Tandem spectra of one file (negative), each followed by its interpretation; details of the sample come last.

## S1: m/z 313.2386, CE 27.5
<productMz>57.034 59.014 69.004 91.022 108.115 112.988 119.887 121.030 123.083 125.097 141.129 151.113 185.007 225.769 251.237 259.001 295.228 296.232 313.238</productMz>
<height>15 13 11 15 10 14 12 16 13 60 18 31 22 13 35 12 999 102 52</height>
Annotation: Tentatively the lipid FA 18:1;O2 (C18H34O4, [M-H]-).
Annotated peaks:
125.097 C8H13O-
295.228 C18H31O3- (H2O lost)
313.238 precursor

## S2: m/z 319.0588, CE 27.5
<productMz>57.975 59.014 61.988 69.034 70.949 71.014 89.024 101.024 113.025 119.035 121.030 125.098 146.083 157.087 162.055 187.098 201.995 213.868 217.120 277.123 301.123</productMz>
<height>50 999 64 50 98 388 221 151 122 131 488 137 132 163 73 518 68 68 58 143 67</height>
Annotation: Best ion formula, uncertain: C13H16ClO7-.
Annotated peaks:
59.014 C2H3O2-
69.034 C4H5O-
71.014 C3H3O2-
89.024 C3H5O3-
101.024 C4H5O3-
113.025 C5H5O3-
119.035 C4H7O4-
121.030 C7H5O2-
125.098 C8H13O-
157.087 C8H13O3-
187.098 C9H15O4-

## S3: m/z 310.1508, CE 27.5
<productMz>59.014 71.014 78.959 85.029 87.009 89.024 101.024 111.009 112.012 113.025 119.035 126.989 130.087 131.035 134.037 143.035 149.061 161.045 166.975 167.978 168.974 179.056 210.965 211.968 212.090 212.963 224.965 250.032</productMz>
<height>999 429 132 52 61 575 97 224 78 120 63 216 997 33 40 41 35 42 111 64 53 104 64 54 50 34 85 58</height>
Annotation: Best ion formula, uncertain: C12H24NO8-.
Annotated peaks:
59.014 C2H3O2-
71.014 C3H3O2-
85.029 C4H5O2-
87.009 C3H3O3-
89.024 C3H5O3-
101.024 C4H5O3-
111.009 C5H3O3-
113.025 C5H5O3-
119.035 C4H7O4-
126.989 CH3O7-
130.087 C6H12NO2-
143.035 C6H7O4-
161.045 C6H9O5-
167.978 C2H2NO8-
179.056 C6H11O6-

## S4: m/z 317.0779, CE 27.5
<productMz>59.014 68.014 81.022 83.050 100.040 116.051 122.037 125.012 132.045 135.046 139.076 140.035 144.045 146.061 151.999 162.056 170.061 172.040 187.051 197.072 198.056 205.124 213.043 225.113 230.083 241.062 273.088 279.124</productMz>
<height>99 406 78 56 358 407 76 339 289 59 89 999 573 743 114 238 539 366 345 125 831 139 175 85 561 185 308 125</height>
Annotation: Ion C15H13N2O6-, likely [M-H]- of C15H14N2O6; structure open.
Annotated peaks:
59.014 C2H3O2-
68.014 C3H2NO-
83.050 C5H7O-
100.040 C4H6NO2-
116.051 C8H6N-
125.012 C5H3NO3-•
132.045 C8H6NO-
135.046 C8H7O2-
140.035 C6H6NO3-
144.045 C9H6NO-
146.061 C9H8NO-
162.056 C9H8NO2-
170.061 C11H8NO-
172.040 C10H6NO2-
187.051 C10H7N2O2-
197.072 C12H9N2O-
198.056 C12H8NO2-
213.043 C12H7NO3-•
230.083 C13H12NO3- (C2HNO3 lost)
241.062 C13H9N2O3- (C2H4O3 lost)
273.088 C14H13N2O4- (CO2 lost)
Structure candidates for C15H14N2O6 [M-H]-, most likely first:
COC(=O)CC(NC(=O)c1cc(O)nc2ccccc12)C(=O)O, p=0.15
other, p=0.85

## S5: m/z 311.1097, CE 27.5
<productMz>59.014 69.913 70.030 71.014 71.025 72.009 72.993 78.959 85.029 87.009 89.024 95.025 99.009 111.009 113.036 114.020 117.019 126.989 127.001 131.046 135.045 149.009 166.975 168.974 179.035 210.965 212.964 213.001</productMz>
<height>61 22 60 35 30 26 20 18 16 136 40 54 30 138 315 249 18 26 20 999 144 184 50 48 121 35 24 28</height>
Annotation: Mass differences fit C6H12O6 to 131.046. Low-mass fragments fit 114.020 C4H4NO3-, 113.036 C4H5N2O2-, 111.009 C5H3O3-, 95.025 C4H3N2O-, 87.009 C3H3O3-, 70.030 C3H4NO-, 59.014 C2H3O2-. No confident formula. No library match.

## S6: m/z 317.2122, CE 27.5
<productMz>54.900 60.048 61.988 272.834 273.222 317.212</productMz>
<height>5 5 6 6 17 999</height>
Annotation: Composition C20H29O3-; not identified further.

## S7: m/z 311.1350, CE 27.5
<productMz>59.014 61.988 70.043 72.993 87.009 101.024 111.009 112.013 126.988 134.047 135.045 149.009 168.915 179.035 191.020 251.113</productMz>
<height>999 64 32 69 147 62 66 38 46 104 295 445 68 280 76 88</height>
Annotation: Best ion formula, uncertain: C12H23O9-.
Annotated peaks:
59.014 C2H3O2-
72.993 C2HO3-
87.009 C3H3O3-
101.024 C4H5O3-
111.009 C5H3O3-
126.988 CH3O7-
135.045 C8H7O2-
149.009 C4H5O6-
179.035 C9H7O4-

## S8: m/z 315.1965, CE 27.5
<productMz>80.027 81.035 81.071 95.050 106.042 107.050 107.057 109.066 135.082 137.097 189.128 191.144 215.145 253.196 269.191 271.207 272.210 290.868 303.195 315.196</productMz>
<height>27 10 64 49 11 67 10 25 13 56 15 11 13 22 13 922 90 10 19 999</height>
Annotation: [M-H]- of C20H28O3; best candidate, uncertain: 15-deoxy-PGJ2, CCCCCC=CC=C1C(=O)C=CC1CC=CCCCC(=O)O.
Annotated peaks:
81.071 C6H9-
95.050 C6H7O-
107.050 C7H7O-
137.097 C9H13O-
271.207 C19H27O- (CO2 lost)
315.196 precursor
Structure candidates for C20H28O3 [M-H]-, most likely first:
15-deoxy-PGJ2, CCCCCC=CC=C1C(=O)C=CC1CC=CCCCC(=O)O, p=0.50
CCCCCC=CCC1C=CC(=O)C1=CC=CCCCC(=O)O, p=0.20
12-deoxy-J2-IsoP, CCCCCC=CCC=CC=C1C(=O)C=CC1CCCC(=O)O, p=0.06
8-deoxy-J2-IsoP, CCCCCC1C(=O)C=CC1=CC=CCC=CCCCC(=O)O, p=0.03
other, p=0.21

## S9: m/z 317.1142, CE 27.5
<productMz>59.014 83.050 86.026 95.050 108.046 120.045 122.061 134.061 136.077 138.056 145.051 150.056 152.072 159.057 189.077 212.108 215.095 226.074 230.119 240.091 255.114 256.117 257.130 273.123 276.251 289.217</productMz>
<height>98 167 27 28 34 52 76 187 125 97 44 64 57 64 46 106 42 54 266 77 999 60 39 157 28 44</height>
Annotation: [M-H]- of C16H18N2O5; a weak lead is C=CC1=C(C)C(O)(C=C2NC(=O)C(CCC(=O)O)=C2C)NC1=O or something close to it.
Annotated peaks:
59.014 C2H3O2-
83.050 C5H7O-
120.045 C7H6NO-
122.061 C7H8NO-
134.061 C8H8NO-
136.077 C8H10NO-
138.056 C7H8NO2-
145.051 C6H9O4-
150.056 C8H8NO2-
152.072 C8H10NO2-
159.057 C9H7N2O-
189.077 C8H13O5-
212.108 C14H14NO-
230.119 C14H16NO2- (C2HNO3 lost)
255.114 C15H15N2O2- (CH2O3 lost)
Structure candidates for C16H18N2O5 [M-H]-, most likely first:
C=CC1=C(C)C(O)(C=C2NC(=O)C(CCC(=O)O)=C2C)NC1=O, p=0.08
C=CC1=C(C)C(=O)NC1(O)C=C1NC(=O)C(CCC(=O)O)=C1C, p=0.07
C=CC1=C(C)C(=CC2(O)NC(=O)C(CCC(=O)O)=C2C)NC1=O, p=0.04
other, p=0.81

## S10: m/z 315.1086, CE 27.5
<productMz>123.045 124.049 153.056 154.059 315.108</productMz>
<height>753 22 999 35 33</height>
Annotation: [M-H]- of C14H20O8; a weak lead is Cimidahurinine, OCCc1ccc(O)c(OC2OC(CO)C(O)C(O)C2O)c1 or something close to it.
Annotated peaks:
123.045 C7H7O2-
153.056 C8H9O3-
315.108 precursor
Structure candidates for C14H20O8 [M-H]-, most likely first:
2-Hydroxy-4-(2-hydroxyethyl)phenyl-beta-D-glucopyranoside, OCCc1ccc(OC2OC(CO)C(O)C(O)C2O)c(O)c1, p=0.10
Cimidahurinine, OCCc1ccc(O)c(OC2OC(CO)C(O)C(O)C2O)c1, p=0.05
other, p=0.85

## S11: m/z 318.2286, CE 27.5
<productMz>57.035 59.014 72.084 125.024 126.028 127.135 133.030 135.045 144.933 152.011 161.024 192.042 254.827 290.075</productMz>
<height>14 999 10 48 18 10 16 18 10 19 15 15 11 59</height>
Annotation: Ion C16H32NO5-, likely [M-H]- of C16H33NO5; structure open.
Annotated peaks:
59.014 C2H3O2-
125.024 C6H5O3-

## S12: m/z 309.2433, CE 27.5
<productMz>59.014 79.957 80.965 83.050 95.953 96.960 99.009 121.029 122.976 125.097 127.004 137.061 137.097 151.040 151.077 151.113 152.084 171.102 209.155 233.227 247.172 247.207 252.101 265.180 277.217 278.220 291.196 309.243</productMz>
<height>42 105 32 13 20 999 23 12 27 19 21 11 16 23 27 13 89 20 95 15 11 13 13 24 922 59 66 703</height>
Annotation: Ion C19H33O3-, likely [M-H]- of C19H34O3; structure open.

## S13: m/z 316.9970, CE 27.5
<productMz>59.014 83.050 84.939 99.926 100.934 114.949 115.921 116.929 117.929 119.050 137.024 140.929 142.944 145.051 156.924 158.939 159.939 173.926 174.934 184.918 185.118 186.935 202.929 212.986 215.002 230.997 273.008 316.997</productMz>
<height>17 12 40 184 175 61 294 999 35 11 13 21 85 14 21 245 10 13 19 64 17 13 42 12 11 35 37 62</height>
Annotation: Likely inorganic or metal-containing ion.

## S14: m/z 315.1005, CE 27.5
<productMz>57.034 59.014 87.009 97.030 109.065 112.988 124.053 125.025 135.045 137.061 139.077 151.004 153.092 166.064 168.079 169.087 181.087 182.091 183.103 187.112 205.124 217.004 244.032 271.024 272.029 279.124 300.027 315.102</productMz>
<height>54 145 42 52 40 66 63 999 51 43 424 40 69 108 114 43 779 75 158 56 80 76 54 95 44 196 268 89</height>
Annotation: Best ion formula, uncertain: C15H20ClO5-.
Annotated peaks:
57.034 C3H5O-
59.014 C2H3O2-
87.009 C3H3O3-
97.030 C5H5O2-
109.065 C7H9O-
112.988 C4HO4-
125.025 C6H5O3-
135.045 C8H7O2-
137.061 C8H9O2-
139.077 C8H11O2-
153.092 C9H13O2-
166.064 C9H10O3-•
168.079 C9H12O3-•
169.087 C9H13O3-
181.087 C10H13O3-
183.103 C10H15O3-
205.124 C13H17O2-
279.124 C15H19O5- (HCl lost)
315.102 precursor

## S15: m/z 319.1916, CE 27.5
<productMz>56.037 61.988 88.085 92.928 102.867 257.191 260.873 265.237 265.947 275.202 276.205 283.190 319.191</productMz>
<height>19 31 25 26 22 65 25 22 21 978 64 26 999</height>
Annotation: Mass differences fit CO2 to 275.202. Candidate ion formulas, none certain: C19H27O4-, score 0.54. Under C19H27O4-: fragment formulas: 275.202 C18H27O2-, 257.191 C18H25O-. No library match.

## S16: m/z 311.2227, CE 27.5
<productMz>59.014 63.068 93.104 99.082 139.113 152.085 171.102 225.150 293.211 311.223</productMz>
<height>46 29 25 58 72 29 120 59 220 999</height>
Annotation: Composition C18H31O4-; not identified further.
Annotated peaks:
59.014 C2H3O2-
99.082 C6H11O-
139.113 C9H15O-
152.085 C9H12O2-•
171.102 C9H15O3-
225.150 C13H21O3- (C5H10O lost)
311.223 precursor

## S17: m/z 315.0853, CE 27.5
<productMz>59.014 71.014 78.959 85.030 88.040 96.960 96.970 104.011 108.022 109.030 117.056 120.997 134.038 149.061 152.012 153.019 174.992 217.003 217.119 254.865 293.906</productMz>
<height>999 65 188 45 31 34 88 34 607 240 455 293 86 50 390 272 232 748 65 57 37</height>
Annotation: Low-mass fragments fit 117.056 C5H9O3-, 109.030 C6H5O2-, 71.014 C3H3O2-, 59.014 C2H3O2-. No confident formula. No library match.

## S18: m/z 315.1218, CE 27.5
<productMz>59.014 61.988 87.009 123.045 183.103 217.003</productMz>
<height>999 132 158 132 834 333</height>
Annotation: Low-mass fragments fit 123.045 C7H7O2-, 87.009 C3H3O3-, 59.014 C2H3O2-. No confident formula. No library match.

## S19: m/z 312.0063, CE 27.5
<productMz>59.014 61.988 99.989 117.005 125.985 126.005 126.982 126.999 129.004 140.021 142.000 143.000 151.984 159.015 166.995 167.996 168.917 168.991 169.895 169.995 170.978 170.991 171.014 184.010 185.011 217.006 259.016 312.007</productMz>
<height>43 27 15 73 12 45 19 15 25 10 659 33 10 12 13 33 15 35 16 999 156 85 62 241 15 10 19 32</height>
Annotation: Candidate ion formulas, none certain: C7H11N3O7PS-, score 0.12. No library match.

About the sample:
Organism listed for the study: Sagittaria trifolia
Mass spectrometer: Q Exactive
Project: Reference metabolome of Sagittaria trifolia, several tissues, redundant spectra removed
